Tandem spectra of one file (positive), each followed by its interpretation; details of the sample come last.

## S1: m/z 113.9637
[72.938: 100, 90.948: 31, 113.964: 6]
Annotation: Reads as iron adduct ion (FeC2H4NO+). (p = 0.97). Retention time: 1409 s.

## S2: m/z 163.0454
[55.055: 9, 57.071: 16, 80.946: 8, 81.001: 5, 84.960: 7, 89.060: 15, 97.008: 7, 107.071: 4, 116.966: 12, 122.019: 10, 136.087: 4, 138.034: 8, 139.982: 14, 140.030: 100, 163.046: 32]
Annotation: Not annotated. Retention time: 1411 s.

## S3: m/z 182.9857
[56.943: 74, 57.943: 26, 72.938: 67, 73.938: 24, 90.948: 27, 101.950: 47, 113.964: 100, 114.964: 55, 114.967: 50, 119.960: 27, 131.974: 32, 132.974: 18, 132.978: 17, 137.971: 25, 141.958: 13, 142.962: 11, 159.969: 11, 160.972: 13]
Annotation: Likely inorganic or metal-containing ion. (p = 0.80). Retention time: 1412 s.

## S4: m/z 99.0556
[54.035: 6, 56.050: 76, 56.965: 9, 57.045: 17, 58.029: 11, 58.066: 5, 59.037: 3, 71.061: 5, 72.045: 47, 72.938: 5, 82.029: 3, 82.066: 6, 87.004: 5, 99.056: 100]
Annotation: Ion formula probably C4H7N2O+. (p = 0.80). Retention time: 1412 s.
Annotated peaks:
  99.056 C4H7N2O+ (precursor)
  82.029 C4H4NO+
  72.045 C3H6NO+
  71.061 C3H7N2+
  58.029 C2H4NO+
  57.045 C2H5N2+
  56.050 C3H6N+
  54.035 C3H4N+

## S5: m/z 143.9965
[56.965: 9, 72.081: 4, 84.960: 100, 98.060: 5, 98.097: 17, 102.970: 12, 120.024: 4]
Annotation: Likely inorganic or metal-containing ion. (p = 0.80). Retention time: 1412 s.

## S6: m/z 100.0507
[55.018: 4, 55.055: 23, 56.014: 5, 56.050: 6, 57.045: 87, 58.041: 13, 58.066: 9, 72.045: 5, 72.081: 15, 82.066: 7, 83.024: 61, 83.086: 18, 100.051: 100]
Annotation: Ion formula probably C3H6N3O+. (p = 0.80). Retention time: 1413 s.
Annotated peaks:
  100.051 C3H6N3O+ (precursor)
  83.024 C3H3N2O+
  57.045 C2H5N2+
  56.014 C2H2NO+

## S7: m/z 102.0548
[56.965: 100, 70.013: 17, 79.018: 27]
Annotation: Ion formula probably C4H8NO2+. Some main peaks are unassigned, so the spectrum may be mixed. Retention time: 1414 s.

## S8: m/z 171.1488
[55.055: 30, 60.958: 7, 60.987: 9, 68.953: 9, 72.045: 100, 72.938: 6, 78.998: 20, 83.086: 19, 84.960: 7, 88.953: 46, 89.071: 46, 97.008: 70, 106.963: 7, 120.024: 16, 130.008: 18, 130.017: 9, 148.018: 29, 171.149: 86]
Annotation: Ion C9H19N2O+, likely [M+H]+ of C9H18N2O; structure open. Retention time: 1414 s.

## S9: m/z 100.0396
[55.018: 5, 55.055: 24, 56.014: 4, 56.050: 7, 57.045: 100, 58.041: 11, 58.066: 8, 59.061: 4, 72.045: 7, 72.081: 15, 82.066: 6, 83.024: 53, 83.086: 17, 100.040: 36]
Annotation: Ion formula probably C4H6NO2+. The call may need more than this one scan. Some main peaks are unassigned, so the spectrum may be mixed. Retention time: 1415 s.

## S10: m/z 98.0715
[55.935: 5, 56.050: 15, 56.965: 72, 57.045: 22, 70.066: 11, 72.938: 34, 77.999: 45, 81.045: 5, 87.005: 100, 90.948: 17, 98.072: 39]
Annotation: Ion formula probably C4H8N3+. A better scan would help confirm this. Some main peaks are unassigned, so the spectrum may be mixed. Retention time: 1415 s.

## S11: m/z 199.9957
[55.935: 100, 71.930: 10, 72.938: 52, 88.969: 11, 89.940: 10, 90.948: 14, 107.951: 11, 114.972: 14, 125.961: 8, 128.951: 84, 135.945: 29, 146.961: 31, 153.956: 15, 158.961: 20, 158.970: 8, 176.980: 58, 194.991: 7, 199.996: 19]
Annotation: Likely inorganic or metal-containing ion. (p = 0.80). Retention time: 1416 s.

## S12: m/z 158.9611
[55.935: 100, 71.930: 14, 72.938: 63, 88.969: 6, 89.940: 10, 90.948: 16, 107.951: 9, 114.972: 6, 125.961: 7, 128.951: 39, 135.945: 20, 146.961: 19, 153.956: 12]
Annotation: Likely inorganic or metal-containing ion. (p = 0.80). Retention time: 1416 s.

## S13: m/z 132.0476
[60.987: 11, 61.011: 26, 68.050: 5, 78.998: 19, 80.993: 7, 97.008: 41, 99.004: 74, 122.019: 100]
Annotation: Ion formula probably C5H10NOS+. Some main peaks are unassigned, so the spectrum may be mixed. Retention time: 1416 s.

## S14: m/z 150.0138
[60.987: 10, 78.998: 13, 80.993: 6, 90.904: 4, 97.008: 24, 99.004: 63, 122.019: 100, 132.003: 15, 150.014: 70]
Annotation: Precursor loses H2O to 132.003, CO to 122.019. Retention time: 1416 s.

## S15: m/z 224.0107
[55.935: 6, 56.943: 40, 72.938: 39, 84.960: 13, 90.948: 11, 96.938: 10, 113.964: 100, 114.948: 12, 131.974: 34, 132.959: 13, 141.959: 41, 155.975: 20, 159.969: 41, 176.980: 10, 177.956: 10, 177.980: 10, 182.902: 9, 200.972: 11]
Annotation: Likely inorganic or metal-containing ion. (p = 0.80). Retention time: 1417 s.

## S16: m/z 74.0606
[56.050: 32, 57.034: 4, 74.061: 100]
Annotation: Composition C3H8NO+; not identified further. (p = 0.92). Retention time: 1418 s.
Chance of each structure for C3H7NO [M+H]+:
  N-Methylacetamide, CNC(C)=O, p=0.17
  Acetone oxime, CC(C)=NO, p=0.07
  3-methylaziridin-2-ol, CC1NC1O, p=0.04
  Oxazolidine, C1COCN1, p=0.03
  none of these, p=0.69
Annotated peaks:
  74.061 C3H8NO+ (precursor)
  57.034 C3H5O+
  56.050 C3H6N+

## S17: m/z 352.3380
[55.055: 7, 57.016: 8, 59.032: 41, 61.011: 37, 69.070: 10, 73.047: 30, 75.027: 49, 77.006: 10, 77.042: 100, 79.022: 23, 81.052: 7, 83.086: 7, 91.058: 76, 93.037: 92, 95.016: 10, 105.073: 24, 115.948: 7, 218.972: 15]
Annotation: Small ions: 83.086 C6H11+, 69.070 C5H9+, 55.055 C4H7+. Retention time: 1419 s.

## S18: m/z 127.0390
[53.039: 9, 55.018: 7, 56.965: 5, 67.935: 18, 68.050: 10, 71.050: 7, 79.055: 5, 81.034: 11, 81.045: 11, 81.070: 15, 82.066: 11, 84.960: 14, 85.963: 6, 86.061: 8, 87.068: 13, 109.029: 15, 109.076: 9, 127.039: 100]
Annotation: Precursor loses H2O to 109.029, CH2O2 to 81.034, C2H2O3 to 53.039. Small ions: 109.029 C6H5O2+, 81.045 C4H5N2+, 81.034 C5H5O+, 79.055 C6H7+, 71.050 C4H7O+, 55.018 C3H3O+, 53.039 C4H5+. Retention time: 1419 s.

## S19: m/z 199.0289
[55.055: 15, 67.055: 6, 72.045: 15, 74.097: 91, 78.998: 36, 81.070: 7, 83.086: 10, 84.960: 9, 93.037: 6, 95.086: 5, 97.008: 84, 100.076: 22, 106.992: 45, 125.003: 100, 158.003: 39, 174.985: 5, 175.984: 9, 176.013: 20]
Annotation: Small ions: 72.045 C3H6NO+, 67.055 C5H7+, 55.055 C4H7+. Retention time: 1420 s.

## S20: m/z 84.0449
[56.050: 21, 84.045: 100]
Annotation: Ion C4H6NO+, likely [M+H]+ of C4H5NO; structure open. (p = 0.71). Retention time: 1421 s.
Annotated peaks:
  84.045 C4H6NO+ (precursor)
  56.050 C3H6N+

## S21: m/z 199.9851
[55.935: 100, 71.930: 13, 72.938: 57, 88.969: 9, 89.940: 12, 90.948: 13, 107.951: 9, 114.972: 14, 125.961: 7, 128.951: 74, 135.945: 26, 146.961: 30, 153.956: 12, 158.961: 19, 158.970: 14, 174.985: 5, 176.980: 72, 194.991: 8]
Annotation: Likely inorganic or metal-containing ion. (p = 0.80). Retention time: 1421 s.

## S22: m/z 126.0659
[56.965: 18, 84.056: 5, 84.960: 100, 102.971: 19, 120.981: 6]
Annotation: Ion formula probably C5H8N3O+. Another ion of the same compound would help confirm this. Some main peaks are unassigned, so the spectrum may be mixed. Retention time: 1422 s.

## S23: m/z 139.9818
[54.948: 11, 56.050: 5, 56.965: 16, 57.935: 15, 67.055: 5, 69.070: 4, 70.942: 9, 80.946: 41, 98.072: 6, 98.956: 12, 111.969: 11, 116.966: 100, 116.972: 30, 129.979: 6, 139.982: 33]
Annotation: Likely inorganic or metal-containing ion. (p = 0.80). Retention time: 1422 s.

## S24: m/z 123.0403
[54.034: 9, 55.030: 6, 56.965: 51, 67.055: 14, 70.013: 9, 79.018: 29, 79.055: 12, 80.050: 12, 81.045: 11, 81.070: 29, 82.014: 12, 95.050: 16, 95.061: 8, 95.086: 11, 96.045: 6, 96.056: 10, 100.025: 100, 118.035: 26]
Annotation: Reads as magnesium adduct ion (MgC4H7N2O+). A better scan would help confirm this. (p = 0.90). Retention time: 1423 s.

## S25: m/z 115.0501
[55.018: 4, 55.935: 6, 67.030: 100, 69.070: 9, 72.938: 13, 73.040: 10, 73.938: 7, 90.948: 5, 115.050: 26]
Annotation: Ion formula probably C4H7N2O2+. (p = 0.66). Retention time: 1423 s.
Annotated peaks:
  115.050 C4H7N2O2+ (precursor)
  73.040 C2H5N2O+
  67.030 C3H3N2+
  55.018 C3H3O+

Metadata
Sample origin: Arabidopsis thaliana
Mass spectrometer: Q Exactive
Preparation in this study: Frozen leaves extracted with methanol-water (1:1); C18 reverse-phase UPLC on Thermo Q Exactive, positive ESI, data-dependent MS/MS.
Run details: method: C18 reverse phase, positive ESI, Q Exactive; extract: methanol-water (1:1); material: leaves; setting: ambient light; treatment: wounding; time: 6 h after wounding; genotype: sulfotransferase 2a mutant
Project: Athaliana WT mutant 0-6h positive mode
MassIVE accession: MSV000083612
